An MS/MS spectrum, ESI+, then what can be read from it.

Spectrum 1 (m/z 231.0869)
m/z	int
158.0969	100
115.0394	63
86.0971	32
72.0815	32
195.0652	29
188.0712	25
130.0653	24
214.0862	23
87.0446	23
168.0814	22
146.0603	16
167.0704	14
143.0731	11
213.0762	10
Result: Low-mass fragments fit 130.0653 C9H8N+, 115.0394 C5H7O3+, 87.0446 C4H7O2+, 72.0815 C4H10N+. No formula scored well. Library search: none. The spectrum may be mixed. Retention time: 164 s. Collision energy 40.

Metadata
Organism: Mus musculus
Instrument: ABI Sciex 5600 TripleTOF
Treatment: ovariectomy plus saline injection
Material: Feces
Sample: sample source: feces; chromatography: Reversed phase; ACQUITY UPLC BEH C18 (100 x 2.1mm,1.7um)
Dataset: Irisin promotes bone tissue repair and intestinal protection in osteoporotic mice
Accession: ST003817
